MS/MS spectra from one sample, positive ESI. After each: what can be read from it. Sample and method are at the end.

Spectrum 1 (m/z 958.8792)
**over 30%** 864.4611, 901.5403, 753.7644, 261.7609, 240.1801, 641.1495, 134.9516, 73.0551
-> Best ion formula, uncertain: C61H116NO6+. Some main peaks are unassigned, so the spectrum may be mixed.

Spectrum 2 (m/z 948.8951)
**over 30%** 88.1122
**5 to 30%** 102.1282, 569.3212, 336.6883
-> Best ion formula, uncertain: C60H118NO6+. Estimated probability 0.80.

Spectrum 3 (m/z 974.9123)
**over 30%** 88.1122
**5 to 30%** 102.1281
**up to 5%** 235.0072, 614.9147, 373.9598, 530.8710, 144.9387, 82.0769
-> Best ion formula, uncertain: C62H120NO6+. Likely class: Glycerolipids. Estimated probability 0.85.

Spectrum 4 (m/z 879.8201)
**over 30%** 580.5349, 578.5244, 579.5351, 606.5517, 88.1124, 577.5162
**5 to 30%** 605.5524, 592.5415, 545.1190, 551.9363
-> Small ions: 88.1124 C5H14N+. Formula: undetermined. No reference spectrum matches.

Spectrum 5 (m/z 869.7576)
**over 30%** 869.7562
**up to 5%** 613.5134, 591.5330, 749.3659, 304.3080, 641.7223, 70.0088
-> Composition C54H102NaO6+; not identified further. Another ion of the same compound would help confirm this.

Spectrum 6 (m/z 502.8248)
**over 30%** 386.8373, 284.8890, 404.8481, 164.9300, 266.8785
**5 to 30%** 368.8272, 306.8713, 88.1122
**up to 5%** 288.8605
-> Reads as inorganic or metal-containing ion. Estimated probability 0.80.

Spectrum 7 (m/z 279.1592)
**over 30%** 149.0235 [C8H5O3+]
**up to 5%** 57.0703 [C4H9+]
-> Likely formula C16H22O4 ([M+H]+, ion C16H23O4+). Likely class: Benzene and substituted derivatives. Estimated probability 0.86.
Chance of each structure for C16H22O4 [M+H]+: Dibutyl phthalate, CCCCOC(=O)c1ccccc1C(=O)OCCCC: 0.38; Diisobutyl phthalate, CC(C)COC(=O)c1ccccc1C(=O)OCC(C)C: 0.14; MEHP, CCCCC(CC)COC(=O)c1ccccc1C(=O)O: 0.05; Octyl hydrogen phthalate, CCCCCCCCOC(=O)c1ccccc1C(=O)O: 0.05; other: 0.38

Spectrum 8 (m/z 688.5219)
**over 30%** 89.0600 [C4H9O2+], 133.0860 [C6H13O3+], 177.1113
**5 to 30%** 501.1172, 417.1676, 134.0649, 420.1650, 529.7607, 199.0690, 90.0532
-> Likely formula C34H70O12 ([M+NH4]+, ion C34H74NO12+). Likely class: Organooxygen compounds. A better scan would help confirm this. Estimated probability 0.83.
Chance of each structure for C34H70O12 [M+NH4]+: CCCCCCCCCCCCOCCOCCOCCOCCOCCOCCOCCOCCOCCOCCOCCO: 0.29; CCCCCCCCCCC(C)OCCOCCOCCOCCOCCOCCOCCOCCOCCOCCOCCO (in silico): 0.03; other: 0.68

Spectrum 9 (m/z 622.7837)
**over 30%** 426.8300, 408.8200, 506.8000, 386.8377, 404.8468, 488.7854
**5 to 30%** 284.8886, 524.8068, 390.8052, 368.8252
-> Reads as inorganic or metal-containing ion. Estimated probability 0.80.

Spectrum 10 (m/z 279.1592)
**over 30%** 149.0235 [C8H5O3+]
**up to 5%** 57.0703, 180.9042
-> Tentatively Dibutyl phthalate, CCCCOC(=O)c1ccccc1C(=O)OCCCC or a related isomer (C16H22O4, [M+H]+). Likely class: Benzene and substituted derivatives. Estimated probability 0.67.
Chance of each structure for C16H22O4 [M+H]+: Dibutyl phthalate, CCCCOC(=O)c1ccccc1C(=O)OCCCC: 0.67; Diisobutyl phthalate, CC(C)COC(=O)c1ccccc1C(=O)OCC(C)C: 0.09; other: 0.24

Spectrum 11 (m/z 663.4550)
**over 30%** 551.3297 [C34H48O4P+], 495.2646 [C30H40O4P+], 607.3922 [C38H56O4P+ (C4H8 lost)]
**5 to 30%** 439.2031 [C26H32O4P+]
**up to 5%** 656.7346, 584.1368, 419.3656, 304.3756
-> Likely Tris(2,4-di-tert-butylphenyl)phosphate, CC(C)(C)c1ccc(OP(=O)(Oc2ccc(C(C)(C)C)cc2C(C)(C)C)Oc2ccc(C(C)(C)C)cc2C(C)(C)C)c(C(C)(C)C)c1 (C42H63O4P, [M+H]+). Likely class: Organic phosphoric acids and derivatives. Estimated probability 0.80.
Chance of each structure for C42H63O4P [M+H]+: Tris(2,4-di-tert-butylphenyl)phosphate, CC(C)(C)c1ccc(OP(=O)(Oc2ccc(C(C)(C)C)cc2C(C)(C)C)Oc2ccc(C(C)(C)C)cc2C(C)(C)C)c(C(C)(C)C)c1: 0.80; tris(3,5-ditert-butylphenyl) phosphate, CC(C)(C)c1cc(OP(=O)(Oc2cc(C(C)(C)C)cc(C(C)(C)C)c2)Oc2cc(C(C)(C)C)cc(C(C)(C)C)c2)cc(C(C)(C)C)c1: 0.04; other: 0.16

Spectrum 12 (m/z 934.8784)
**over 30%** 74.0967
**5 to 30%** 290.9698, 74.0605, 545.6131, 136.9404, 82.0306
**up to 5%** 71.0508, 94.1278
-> Best ion formula, uncertain: C59H116NO6+. Estimated probability 0.56.

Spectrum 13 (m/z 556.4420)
**over 30%** 133.0861 [C6H13O3+], 89.0598 [C4H9O2+], 371.2264 [C16H35O9+], 177.1125 [C8H17O4+]
**5 to 30%** 371.1853, 546.9061, 483.0986, 236.8776, 244.0624, 553.4310
-> Likely Octaethylene glycol monododecyl ether, CCCCCCCCCCCCOCCOCCOCCOCCOCCOCCOCCOCCO or a close isomer (C28H58O9, [M+NH4]+). Likely class: Organooxygen compounds. Estimated probability 0.74.
Chance of each structure for C28H58O9 [M+NH4]+: Octaethylene glycol monododecyl ether, CCCCCCCCCCCCOCCOCCOCCOCCOCCOCCOCCOCCO: 0.74; other: 0.26

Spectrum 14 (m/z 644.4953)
**over 30%** 133.0862 [C6H13O3+], 89.0599 [C4H9O2+], 177.1124 [C8H17O4+]
**5 to 30%** 459.2807 [C20H43O11+], 147.1765, 100.9311
-> Likely formula C32H66O11 ([M+NH4]+, ion C32H70NO11+). Likely class: Organooxygen compounds. Estimated probability 0.89.
Chance of each structure for C32H66O11 [M+NH4]+: CCCCCCCCCCCCOCCOCCOCCOCCOCCOCCOCCOCCOCCOCCO: 0.37; CC(C)CC(C)CC(CC(C)C)OCCOCCOCCOCCOCCOCCOCCOCCOCCOCCO: 0.06; CCCCCCCCCCC(C)OCCOCCOCCOCCOCCOCCOCCOCCOCCOCCO (in silico): 0.04; other: 0.53

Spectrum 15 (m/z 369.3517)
**over 30%** 369.3517 [precursor]
**5 to 30%** 161.1327 [C12H17+], 135.1167 [C10H15+], 147.1169 [C11H15+], 109.1013 [C8H13+], 213.1967, 81.0700 [C6H9+], 175.1490 [C13H19+], 128.1437, 189.1647 [C14H21+]
-> Tentatively 5-beta-cholestan-3-beta,6-beta-diol, CC(C)CCCC(C)C1CCC2C3CC(O)C4CC(O)CCC4(C)C3CCC12C or a related isomer (C27H48O2, [M+H-2H2O]+). Likely class: Steroids and steroid derivatives. Estimated probability 0.66.
Chance of each structure: Cholesterol, CC(C)CCCC(C)C1CCC2C3CC=C4CC(O)CCC4(C)C3CCC12C as [M+H-H2O]+: 0.30; 5-beta-cholestan-3-beta,6-beta-diol, CC(C)CCCC(C)C1CCC2C3CC(O)C4CC(O)CCC4(C)C3CCC12C as [M+H-2H2O]+: 0.05; other: 0.65

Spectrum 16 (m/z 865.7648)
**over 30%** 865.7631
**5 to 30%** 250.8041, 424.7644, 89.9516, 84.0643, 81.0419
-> Best ion formula, uncertain: C55H102NaO5+. Another ion of the same compound would help confirm this.

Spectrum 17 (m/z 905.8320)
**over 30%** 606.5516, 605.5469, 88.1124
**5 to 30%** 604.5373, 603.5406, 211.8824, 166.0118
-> Best ion formula, uncertain: C56H109N2O6+. Another ion of the same compound would help confirm this.

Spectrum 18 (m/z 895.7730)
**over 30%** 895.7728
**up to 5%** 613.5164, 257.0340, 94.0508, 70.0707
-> Composition C56H104NaO6+; not identified further. Another ion of the same compound would help confirm this.

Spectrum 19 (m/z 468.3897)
**over 30%** 283.1753 [C12H27O7+], 89.0599, 133.0861
**5 to 30%** 177.1124, 308.6795, 68.9788, 122.9501
**up to 5%** 69.0285
-> Likely formula C24H50O7 ([M+NH4]+, ion C24H54NO7+). Likely class: Organooxygen compounds. Estimated probability 0.88.
Chance of each structure for C24H50O7 [M+NH4]+: Hexaethylene glycol monododecyl ether, CCCCCCCCCCCCOCCOCCOCCOCCOCCOCCO: 0.15; CCCCCCCCCCC(C)OCCOCCOCCOCCOCCOCCO (in silico): 0.05; CCCCCCCC(CCCC)OCCOCCOCCOCCOCCOCCO: 0.04; other: 0.76

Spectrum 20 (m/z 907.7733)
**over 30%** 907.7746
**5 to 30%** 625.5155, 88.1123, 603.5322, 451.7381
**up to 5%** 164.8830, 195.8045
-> Best ion formula, uncertain: C57H104NaO6+.

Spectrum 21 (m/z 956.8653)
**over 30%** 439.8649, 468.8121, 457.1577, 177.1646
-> Best ion formula, uncertain: C61H114NO6+. Some main peaks are unassigned, so the spectrum may be mixed.

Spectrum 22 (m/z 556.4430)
**over 30%** 133.0861 [C6H13O3+], 89.0597 [C4H9O2+], 371.2283 [C16H35O9+], 177.1122 [C8H17O4+]
**5 to 30%** 283.1727, 344.8341, 152.1508, 65.9760
**up to 5%** 150.8790, 59.0495 [C3H7O+]
-> Likely Octaethylene glycol monododecyl ether, CCCCCCCCCCCCOCCOCCOCCOCCOCCOCCOCCOCCO or a close isomer (C28H58O9, [M+NH4]+). Likely class: Organooxygen compounds. Estimated probability 0.75.
Chance of each structure for C28H58O9 [M+NH4]+: Octaethylene glycol monododecyl ether, CCCCCCCCCCCCOCCOCCOCCOCCOCCOCCOCCOCCO: 0.75; other: 0.25

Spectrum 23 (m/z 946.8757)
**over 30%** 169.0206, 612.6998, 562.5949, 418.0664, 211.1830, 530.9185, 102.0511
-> Best ion formula, uncertain: C60H116NO6+. A better scan would help confirm this.

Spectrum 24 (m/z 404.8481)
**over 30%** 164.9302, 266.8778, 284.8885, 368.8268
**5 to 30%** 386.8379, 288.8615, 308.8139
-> Reads as inorganic or metal-containing ion. Estimated probability 0.80.

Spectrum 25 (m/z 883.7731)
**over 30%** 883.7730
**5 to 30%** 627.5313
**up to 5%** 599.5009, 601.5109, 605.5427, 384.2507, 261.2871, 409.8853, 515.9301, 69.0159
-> Composition C55H104NaO6+; not identified further. A better scan would help confirm this.

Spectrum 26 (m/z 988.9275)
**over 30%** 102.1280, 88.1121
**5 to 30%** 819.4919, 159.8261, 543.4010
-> Best ion formula, uncertain: C63H122NO6+. Likely class: Glycerolipids. Estimated probability 0.90.

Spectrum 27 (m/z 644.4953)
**over 30%** 133.0860 [C6H13O3+], 89.0599 [C4H9O2+], 177.1122 [C8H17O4+]
**5 to 30%** 459.2804 [C20H43O11+], 524.5118, 159.0424, 378.3892, 278.0405
-> Likely formula C32H66O11 ([M+NH4]+, ion C32H70NO11+). Likely class: Organooxygen compounds. Estimated probability 0.88.
Chance of each structure for C32H66O11 [M+NH4]+: CCCCCCCCCCCCOCCOCCOCCOCCOCCOCCOCCOCCOCCOCCO: 0.37; CC(C)CC(C)CC(CC(C)C)OCCOCCOCCOCCOCCOCCOCCOCCOCCOCCO: 0.06; CCCCCCCCCCC(C)OCCOCCOCCOCCOCCOCCOCCOCCOCCOCCO (in silico): 0.04; other: 0.53

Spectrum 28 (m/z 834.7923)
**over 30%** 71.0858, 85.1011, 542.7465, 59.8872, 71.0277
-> Best ion formula, uncertain: C53H104NO5+.

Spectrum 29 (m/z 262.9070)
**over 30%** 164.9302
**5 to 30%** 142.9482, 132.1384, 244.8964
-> Reads as inorganic or metal-containing ion. Estimated probability 0.80.

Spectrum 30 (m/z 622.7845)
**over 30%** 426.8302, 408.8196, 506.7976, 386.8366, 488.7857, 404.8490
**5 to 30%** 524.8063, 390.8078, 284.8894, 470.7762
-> Reads as inorganic or metal-containing ion. Estimated probability 0.80.

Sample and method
Source: Homo sapiens
Mass spectrometer: Thermo Q Exactive Orbitrap
Genotype: wild type control
Strain: 22Rv1
Material: prostate cancer cells
Extract: butanol-methanol 1:1
Sample: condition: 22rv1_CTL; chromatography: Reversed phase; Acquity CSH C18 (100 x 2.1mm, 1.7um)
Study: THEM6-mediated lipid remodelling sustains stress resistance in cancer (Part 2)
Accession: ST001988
